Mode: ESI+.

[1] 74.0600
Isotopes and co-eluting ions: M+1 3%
42.0336 (7, C2H4N+ (CH4O lost)), 44.0493 (10, C2H6N+ (CH2O lost)), 44.3050 (6), 46.0649 (54, C2H8N+ (CO lost)), 49.2722 (6), 56.0492 (100, C3H6N+ (H2O lost)), 57.0332 (42, C3H5O+ (NH3 lost)), 57.0445 (7), 65.5668 (5), 74.0597 (81, C3H8NO+ precursor)
Identity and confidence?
Likely formula C3H7NO ([M+H]+, ion C3H8NO+). Retention time: 491 s. CE 35.
Candidates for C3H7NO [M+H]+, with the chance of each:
Aminoacetone, CC(=O)CN, p=0.15
Propanamide, CCC(N)=O, p=0.09
2-aminoprop-2-en-1-ol, C=C(N)CO, p=0.03
not listed, p=0.73

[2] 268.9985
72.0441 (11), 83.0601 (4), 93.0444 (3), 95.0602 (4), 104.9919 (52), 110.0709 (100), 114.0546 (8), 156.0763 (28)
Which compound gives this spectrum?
Reads as salt cluster ion (C6H9O6Na4+). This scan alone may not settle the call. The spectrum may be mixed. Retention time: 491 s. CE 35.

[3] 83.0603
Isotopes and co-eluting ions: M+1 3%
42.0336 (100, C2H4N+ (C2H3N lost)), 83.0600 (9, C4H7N2+ precursor)
What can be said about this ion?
The ion is C4H7N2+. Retention time: 488 s. CE 35.

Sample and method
Source: Homo sapiens
Acquired on: Thermo Orbitrap Fusion Lumos Tribrid
Sample: material: bone marrow serum; method: HILIC positive; clinical group: leukemia, short-term responder to CD19 CAR T therapy; treatment: CD19 CAR T cell therapy; time: day 28 after CAR T infusion; sample source: Bone marrow serum
Study: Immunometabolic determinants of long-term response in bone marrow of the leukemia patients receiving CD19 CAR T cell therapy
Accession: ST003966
